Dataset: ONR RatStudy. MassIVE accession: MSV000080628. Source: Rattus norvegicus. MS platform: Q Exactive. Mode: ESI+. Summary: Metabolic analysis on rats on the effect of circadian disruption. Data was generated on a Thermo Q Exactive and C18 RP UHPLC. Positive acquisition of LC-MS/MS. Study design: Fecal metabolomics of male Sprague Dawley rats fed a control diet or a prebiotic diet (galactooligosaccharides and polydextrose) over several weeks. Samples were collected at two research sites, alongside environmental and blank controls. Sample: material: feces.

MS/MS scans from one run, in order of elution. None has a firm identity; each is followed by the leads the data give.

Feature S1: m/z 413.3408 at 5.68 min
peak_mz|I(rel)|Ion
69.0703|87|C5H9+
86.0602|96|
95.0855|80|C7H11+
103.0868|64|
109.1015|86|C8H13+
121.0649|94|C8H9O+
155.1432|83|C10H19O+
159.0810|66|C11H11O+
175.1120|63|C12H15O+
185.1542|84|C11H21O2+
215.1437|146|C15H19O+
229.1589|134|C16H21O+
247.1690|221|C16H23O2+
259.1689|131|C17H23O2+
301.2153|88|C20H29O2+
369.3476|72|
395.3290|79|C28H43O+
413.3419|1000|C28H45O2+ (precursor)
Annotation?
Tentative composition C28H45O2+.
Ranked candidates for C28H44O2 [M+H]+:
- 46% 1alpha-hydroxyvitamin D2, C=C1C(=CC=C2CCCC3(C)C2CCC3C(C)C=CC(C)C(C)C)CC(O)CC1O
- 11% 25-hydroxyvitamin D2, C=C1CCC(O)CC1=CC=C1CCCC2(C)C1CCC2C(C)C=CC(C)C(C)(C)O
- 3% C=C1CCC(=CC=C2CCCC3(C)C2CCC3C(C)CCCC(C)(C)O)C(=C)C1O
- 40% none of these

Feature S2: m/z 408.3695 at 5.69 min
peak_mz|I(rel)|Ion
57.0704|229|C4H9+
71.0859|225|C5H11+
85.1013|151|C6H13+
89.0598|1000|
107.0703|88|C4H11O3+
133.0859|490|
151.0966|66|C6H15O4+
177.1121|88|
195.1228|775|C8H19O5+
196.1261|70|
391.3424|125|C22H47O5+
Annotation?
Tentatively 2-[2-[2-(2-tetradecoxyethoxy)ethoxy]ethoxy]ethanol, CCCCCCCCCCCCCCOCCOCCOCCOCCO or a related isomer (C22H46O5, [M+NH4]+). Likely class: Organooxygen compounds.
Ranked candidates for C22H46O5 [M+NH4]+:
- 62% 2-[2-[2-(2-tetradecoxyethoxy)ethoxy]ethoxy]ethanol, CCCCCCCCCCCCCCOCCOCCOCCOCCO
- 38% none of these

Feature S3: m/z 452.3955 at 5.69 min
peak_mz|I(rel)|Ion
57.0704|199|C4H9+
71.0859|224|C5H11+
85.1013|139|C6H13+
89.0598|1000|
133.0860|545|
151.0966|46|C6H15O4+
177.1122|94|
239.1490|354|C10H23O6+
435.3679|106|C24H51O6+
Which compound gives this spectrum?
Tentatively CCCCCCCCCCCCCCOCCOCCOCCOCCOCCO or a related isomer (C24H50O6, [M+NH4]+). Likely class: Organooxygen compounds.
Ranked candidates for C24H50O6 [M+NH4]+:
- 55% CCCCCCCCCCCCCCOCCOCCOCCOCCOCCO
- 45% none of these

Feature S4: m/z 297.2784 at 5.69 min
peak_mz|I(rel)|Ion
57.0704|336|C4H9+
60.0449|117|
69.0702|319|C5H9+
71.0859|371|C5H11+
73.0288|131|C3H5O2+
81.0701|274|C6H9+
83.0857|303|C6H11+
85.1012|97|C6H13+
87.0442|1000|C4H7O2+
89.0600|237|
95.0857|229|C7H11+
97.1012|218|C7H13+
109.1013|208|C8H13+
123.1168|100|C9H15+
135.1167|105|C10H15+
175.0967|138|
256.2637|878|
279.2325|120|
Best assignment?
Ion C19H37O2+, likely [M+H]+ of C19H36O2; structure open.

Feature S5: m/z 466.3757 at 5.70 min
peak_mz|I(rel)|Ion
57.0704|274|C4H9+
69.0702|62|C5H9+
71.0859|257|C5H11+
73.0287|537|C3H5O2+
85.1013|187|C6H13+
87.0442|50|C4H7O2+
89.0598|1000|
133.0859|649|
151.0965|56|C6H15O4+
165.0910|81|C10H13O2+
166.0942|64|
177.1122|121|
195.1223|43|C8H19O5+
239.1491|473|C10H23O6+
421.3530|186|C23H49O6+
422.3560|43|
429.3670|89|
447.3464|49|
Annotation?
Ion C24H52NO7+, likely [M+NH4]+ of C24H48O7; structure open. Likely class: Carboxylic acids and derivatives. A better scan would help confirm this.
Ranked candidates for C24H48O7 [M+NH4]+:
- 5% CCCCCCCCCCCCCC(=O)OCCOCCOCCOCCOCCO
- 5% CCCCCCCCCCCCCOCCOCCOCCOCCOCCOC=O (in silico)
- 3% CCCCCCCCCCCCOCCOCCOCCOCCOCCOC(C)=O
- 87% none of these

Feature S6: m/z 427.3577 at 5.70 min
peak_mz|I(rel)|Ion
55.0548|49|C4H7+
57.0704|66|C4H9+
69.0703|306|C5H9+
81.0701|70|C6H9+
83.0857|132|C6H11+
95.0856|64|C7H11+
97.1013|76|C7H13+
109.1013|43|C8H13+
111.1169|45|C8H15+
149.0963|84|C10H13O+
163.1120|74|C11H15O+
165.0912|1000|C10H13O2+
166.0945|97|
177.0912|73|C11H13O2+
191.1067|86|C12H15O2+
203.1068|60|C13H15O2+
205.1225|128|C13H17O2+
427.3586|71|C29H47O2+ (precursor)
Which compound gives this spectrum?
Ion C29H47O2+, likely [M+H]+ of C29H46O2; structure open. Likely class: Prenol lipids.
Ranked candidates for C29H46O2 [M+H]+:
- 49% CC(C)=CCCC(C)=CCCC(C)CCCC1(C)CCc2c(C)c(O)c(C)c(C)c2O1
- 51% none of these

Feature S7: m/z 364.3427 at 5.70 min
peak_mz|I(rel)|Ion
57.0704|252|C4H9+
71.0859|239|C5H11+
73.0288|50|C3H5O2+
85.1013|166|C6H13+
89.0598|1000|
107.0704|68|C4H11O3+
133.0860|228|
151.0966|912|C6H15O4+
152.0999|62|
347.3158|108|C20H43O4+
Identity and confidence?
[M+NH4]+ of C20H42O4; probably 2-[2-(2-tetradecoxyethoxy)ethoxy]ethanol, CCCCCCCCCCCCCCOCCOCCOCCO or a near isomer. Likely class: Organooxygen compounds.
Ranked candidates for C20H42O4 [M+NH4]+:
- 71% 2-[2-(2-tetradecoxyethoxy)ethoxy]ethanol, CCCCCCCCCCCCCCOCCOCCOCCO
- 29% none of these

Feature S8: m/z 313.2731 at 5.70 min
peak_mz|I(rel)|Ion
57.0704|796|C4H9+
69.0703|436|C5H9+
71.0858|586|C5H11+
73.0289|351|C3H5O2+
81.0701|550|C6H9+
83.0857|399|C6H11+
89.0600|325|
95.0858|436|C7H11+
97.1011|442|C7H13+
103.0390|321|C4H7O3+
107.0858|273|C8H11+
109.1013|276|C8H13+
123.1168|407|C9H15+
133.0858|297|
141.1275|443|C9H17O+
286.3100|1000|
296.2942|328|
299.2578|343|C18H35O3+
Identity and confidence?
Ion C19H37O3+, likely [M+H]+ of C19H36O3; structure open.

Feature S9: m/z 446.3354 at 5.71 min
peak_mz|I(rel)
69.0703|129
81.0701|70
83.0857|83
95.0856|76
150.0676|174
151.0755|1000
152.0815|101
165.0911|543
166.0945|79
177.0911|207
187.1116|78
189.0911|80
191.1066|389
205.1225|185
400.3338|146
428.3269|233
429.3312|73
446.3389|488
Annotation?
Losses from the precursor: H2O to 428.3269. Low-mass fragments fit 95.0856 C7H11+, 83.0857 C6H11+, 81.0701 C6H9+, 69.0703 C5H9+. Candidate ion formulas, none certain: C26H44N3O3+ (93% of fragment height). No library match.

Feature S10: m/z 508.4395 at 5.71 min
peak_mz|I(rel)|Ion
69.0703|153|C5H9+
81.0702|96|C6H9+
83.0857|105|C6H11+
95.0856|77|C7H11+
97.1013|70|C7H13+
141.0732|359|
151.0754|78|C9H11O2+
163.1118|76|C11H15O+
165.0911|1000|C10H13O2+
166.0948|90|
167.0704|87|C9H11O3+
177.0909|69|C11H13O2+
191.1068|86|C12H15O2+
205.1222|143|C13H17O2+
427.3576|573|C29H47O2+
428.3611|184|
444.3182|99|
445.3698|69|C29H49O3+
Identity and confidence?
Tentative composition C31H58NO4+. A better scan would help confirm this.

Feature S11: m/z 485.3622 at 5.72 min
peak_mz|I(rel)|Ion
57.0704|35|C4H9+
69.0703|9|C5H9+
71.0860|32|C5H11+
73.0288|10|C3H5O2+
81.0702|21|C6H9+
85.1013|10|C6H13+
89.0598|115|
90.0630|9|
95.0856|11|C7H11+
123.1170|10|C9H15+
133.0862|54|
177.1119|22|
177.1273|10|C12H17O+
187.0365|56|C9H8NaO3+
188.0402|28|
263.1639|10|C16H23O3+
467.3122|26|
485.3606|1000|C29H50NaO4+ (precursor)
Identity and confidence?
Tentative composition C29H50NaO4+. Another ion of the same compound would help confirm this.

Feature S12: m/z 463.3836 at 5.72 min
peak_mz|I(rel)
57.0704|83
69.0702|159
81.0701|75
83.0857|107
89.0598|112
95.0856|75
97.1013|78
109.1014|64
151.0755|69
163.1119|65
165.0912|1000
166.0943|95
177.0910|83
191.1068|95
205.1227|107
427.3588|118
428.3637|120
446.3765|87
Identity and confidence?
Low-mass fragments fit 109.1014 C8H13+, 97.1013 C7H13+, 95.0856 C7H11+, 89.0598 C4H9O2+, 83.0857 C6H11+, 81.0701 C6H9+, 69.0702 C5H9+, 57.0704 C4H9+. No formula scored well. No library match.

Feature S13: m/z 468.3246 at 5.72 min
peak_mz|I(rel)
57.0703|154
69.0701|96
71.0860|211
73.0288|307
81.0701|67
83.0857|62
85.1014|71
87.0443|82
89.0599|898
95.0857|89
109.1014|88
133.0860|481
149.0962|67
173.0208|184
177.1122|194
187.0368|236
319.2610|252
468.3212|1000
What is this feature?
Low-mass fragments fit 109.1014 C8H13+, 95.0857 C7H11+, 89.0599 C4H9O2+, 87.0443 C4H7O2+, 85.1014 C6H13+, 83.0857 C6H11+, 81.0701 C6H9+, 73.0288 C3H5O2+, 71.0860 C5H11+, 69.0701 C5H9+, 57.0703 C4H9+. No formula scored well. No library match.

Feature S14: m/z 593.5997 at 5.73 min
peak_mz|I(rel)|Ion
73.0288|66|C3H5O2+
89.0599|65|
309.3261|314|C20H41N2+
310.3093|1000|C20H40NO+
311.3131|219|
327.3368|239|C20H43N2O+
328.3403|45|
593.5970|68|C38H77N2O2+ (precursor)
What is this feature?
[M+H]+ of C38H76N2O2; probably CCCCCCCCCCCCCCCCCC(=O)NCCNC(=O)CCCCCCCCCCCCCCCCC or a near isomer. Likely class: Fatty Acyls.
Ranked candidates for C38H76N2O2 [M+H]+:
- 75% CCCCCCCCCCCCCCCCCC(=O)NCCNC(=O)CCCCCCCCCCCCCCCCC
- 25% none of these

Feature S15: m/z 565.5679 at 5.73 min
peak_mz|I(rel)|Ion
73.0287|51|C3H5O2+
87.0441|52|C4H7O2+
89.0598|187|
133.0859|110|
165.0912|69|C10H13O2+
177.1119|46|
281.2949|319|C18H37N2+
282.2781|1000|C18H36NO+
283.2824|165|
299.3051|195|C18H39N2O+
300.3086|49|
309.3256|267|C20H41N2+
310.3090|908|C20H40NO+
311.3135|185|
327.3373|220|C20H43N2O+
328.3407|44|
565.5637|130|C36H73N2O2+ (precursor)
Annotation?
[M+H]+ of C36H72N2O2; probably N-[2-(hexadecanoylamino)ethyl]octadecanamide, CCCCCCCCCCCCCCCCCC(=O)NCCNC(=O)CCCCCCCCCCCCCCC or a near isomer.
Ranked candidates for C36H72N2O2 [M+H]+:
- 72% N-[2-(hexadecanoylamino)ethyl]octadecanamide, CCCCCCCCCCCCCCCCCC(=O)NCCNC(=O)CCCCCCCCCCCCCCC
- 28% none of these

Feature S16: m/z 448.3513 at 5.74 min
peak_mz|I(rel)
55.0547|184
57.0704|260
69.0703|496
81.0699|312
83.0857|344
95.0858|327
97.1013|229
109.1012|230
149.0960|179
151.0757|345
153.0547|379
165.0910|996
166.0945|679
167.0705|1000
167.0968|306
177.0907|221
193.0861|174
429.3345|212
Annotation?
Low-mass fragments fit 109.1012 C8H13+, 97.1013 C7H13+, 95.0858 C7H11+, 83.0857 C6H11+, 81.0699 C6H9+, 69.0703 C5H9+, 57.0704 C4H9+, 55.0547 C4H7+. No formula scored well. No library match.

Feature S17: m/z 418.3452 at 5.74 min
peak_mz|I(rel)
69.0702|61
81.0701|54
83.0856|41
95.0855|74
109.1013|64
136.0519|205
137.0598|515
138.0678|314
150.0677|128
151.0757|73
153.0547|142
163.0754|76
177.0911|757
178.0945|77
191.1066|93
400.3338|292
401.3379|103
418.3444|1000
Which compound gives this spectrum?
Losses from the precursor: H2O to 400.3338. Low-mass fragments fit 109.1013 C8H13+, 95.0855 C7H11+, 83.0856 C6H11+, 81.0701 C6H9+, 69.0702 C5H9+. Candidate ion formulas, none certain: C23H49NO3P+ (92% of fragment height). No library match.

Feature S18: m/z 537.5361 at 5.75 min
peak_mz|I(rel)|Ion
89.0597|66|
133.0861|49|
167.0557|55|
236.0735|47|
281.2948|343|C18H37N2+
282.2782|1000|C18H36NO+
283.2846|178|
299.0613|124|
299.3057|249|C18H39N2O+
300.0623|49|
300.3092|50|
537.5351|41|C34H69N2O2+ (precursor)
What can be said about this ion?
Tentatively N-[2-(hexadecanoylamino)ethyl]hexadecanamide, CCCCCCCCCCCCCCCC(=O)NCCNC(=O)CCCCCCCCCCCCCCC or a related isomer (C34H68N2O2, [M+H]+). A better scan would help confirm this.
Ranked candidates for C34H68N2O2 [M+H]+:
- 61% N-[2-(hexadecanoylamino)ethyl]hexadecanamide, CCCCCCCCCCCCCCCC(=O)NCCNC(=O)CCCCCCCCCCCCCCC
- 4% 2-hexyl-N-[2-(2-hexyldecanoylamino)ethyl]decanamide, CCCCCCCCC(CCCCCC)C(=O)NCCNC(=O)C(CCCCCC)CCCCCCCC
- 35% none of these

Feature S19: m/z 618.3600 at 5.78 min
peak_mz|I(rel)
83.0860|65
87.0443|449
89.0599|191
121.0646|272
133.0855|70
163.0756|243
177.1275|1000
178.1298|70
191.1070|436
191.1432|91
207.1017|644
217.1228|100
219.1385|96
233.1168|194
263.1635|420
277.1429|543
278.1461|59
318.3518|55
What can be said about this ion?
Low-mass fragments fit 89.0599 C4H9O2+, 87.0443 C4H7O2+, 83.0860 C6H11+. Candidate ion formulas, none certain: C27H57NO12P+ (92% of fragment height). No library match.

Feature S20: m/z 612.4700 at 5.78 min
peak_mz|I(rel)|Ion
57.0705|114|C4H9+
71.0859|218|C5H11+
73.0287|819|C3H5O2+
87.0442|100|C4H7O2+
89.0598|1000|C4H9O2+
91.0577|95|
97.1015|81|C7H13+
133.0861|384|C6H13O3+
177.1121|215|C8H17O4+
187.1119|250|C13H15O+
282.2785|254|C18H36NO+
283.2830|398|
310.3105|203|C20H40NO+
311.3127|408|
315.1949|231|C20H27O3+
328.3410|83|
566.5702|242|
567.5699|86|
Which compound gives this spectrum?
Ion formula C31H66NO10+; adduct and structure open. A better scan would help confirm this.

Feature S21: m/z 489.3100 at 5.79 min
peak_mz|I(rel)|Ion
69.0702|704|C5H9+
81.0701|1000|C6H9+
89.0599|441|
93.0700|399|C7H9+
95.0856|870|C7H11+
105.0700|239|C8H9+
107.0855|614|C8H11+
109.1013|652|C8H13+
119.0857|297|C9H11+
121.1014|553|C9H13+
123.1168|315|C9H15+
133.0864|202|
133.1017|212|C10H13+
135.1168|461|C10H15+
147.1168|301|C11H15+
149.1328|309|C11H17+
159.1166|234|C12H15+
161.1328|240|C12H17+
Best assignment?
Ion C29H46O4P+, likely [M+H]+ of C29H45O4P; structure open. Likely class: Organic phosphoric acids and derivatives. A better scan would help confirm this.
Ranked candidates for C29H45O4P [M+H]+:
- 30% bis(2,4-ditert-butylphenyl) methyl phosphate, COP(=O)(Oc1ccc(C(C)(C)C)cc1C(C)(C)C)Oc1ccc(C(C)(C)C)cc1C(C)(C)C
- 7% Cc1cc(C(C)(C)C)c(OP(=O)(O)Oc2ccc(C(C)(C)C)cc2C(C)(C)C)c(C(C)(C)C)c1 (in silico)
- 63% none of these

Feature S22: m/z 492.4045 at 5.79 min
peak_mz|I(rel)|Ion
57.0704|124|C4H9+
69.0702|272|C5H9+
71.0858|97|C5H11+
81.0700|113|C6H9+
83.0857|220|C6H11+
89.0598|153|
95.0856|132|C7H11+
97.1012|144|C7H13+
109.1013|90|C8H13+
111.1170|99|C8H15+
133.0860|85|
151.0752|75|C9H11O2+
167.0703|1000|C9H11O3+
168.0737|83|
193.0865|71|C11H13O3+
207.1019|151|C12H15O3+
429.3365|852|C28H45O3+
430.3398|268|
What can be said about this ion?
Ion C30H54NO4+, likely [M+NH4]+ of C30H50O4; structure open.

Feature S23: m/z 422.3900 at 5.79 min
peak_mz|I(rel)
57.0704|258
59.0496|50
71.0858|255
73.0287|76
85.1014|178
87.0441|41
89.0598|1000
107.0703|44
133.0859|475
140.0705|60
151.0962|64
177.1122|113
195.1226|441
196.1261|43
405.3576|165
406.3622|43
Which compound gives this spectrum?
Low-mass fragments fit 89.0598 C4H9O2+, 85.1014 C6H13+, 73.0287 C3H5O2+, 71.0858 C5H11+, 57.0704 C4H9+. No formula scored well. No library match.

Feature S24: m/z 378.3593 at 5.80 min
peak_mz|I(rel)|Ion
57.0704|292|C4H9+
71.0858|268|C5H11+
73.0287|130|C3H5O2+
85.1013|181|C6H13+
89.0598|1000|
107.0700|48|C4H11O3+
133.0859|245|
151.0965|807|C6H15O4+
152.0997|46|
361.3316|87|C21H45O4+
Best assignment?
[M+NH4]+ of C21H44O4; probably 2-[2-(2-pentadecoxyethoxy)ethoxy]ethanol, CCCCCCCCCCCCCCCOCCOCCOCCO or a near isomer. Likely class: Organooxygen compounds.
Ranked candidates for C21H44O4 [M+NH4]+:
- 70% 2-[2-(2-pentadecoxyethoxy)ethoxy]ethanol, CCCCCCCCCCCCCCCOCCOCCOCCO
- 30% none of these

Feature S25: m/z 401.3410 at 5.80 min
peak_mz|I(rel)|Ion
57.0704|74|C4H9+
69.0703|75|C5H9+
81.0701|101|C6H9+
83.0857|73|C6H11+
89.0598|116|
95.0855|186|C7H11+
105.0698|81|C8H9+
109.1012|447|C8H13+
111.1168|89|C8H15+
121.1011|84|C9H13+
133.1011|189|C10H13+
157.1011|165|C12H13+
289.2517|77|C20H33O+
365.3200|199|C27H41+
366.3249|70|
383.3308|1000|C27H43O+
384.3344|393|
401.3408|239|C27H45O2+ (precursor)
Annotation?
Ion C27H45O2+, likely [M+H]+ of C27H44O2; structure open. Likely class: Steroids and steroid derivatives.
Ranked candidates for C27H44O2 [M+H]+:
- 14% CC(C)CCCC(C)C1CC(=O)C2C3=CCC4CC(O)CCC4(C)C3CCC21C
- 12% 7-Oxocholesterol, CC(C)CCCC(C)C1CCC2C3C(=O)C=C4CC(O)CCC4(C)C3CCC12C
- 5% cholesta-5,7-dien-3beta,25-diol, CC(CCCC(C)(C)O)C1CCC2C3=CC=C4CC(O)CCC4(C)C3CCC21C
- 4% alfacalcidol, C=C1C(=CC=C2CCCC3(C)C2CCC3C(C)CCCC(C)C)CC(O)CC1O
- 65% none of these
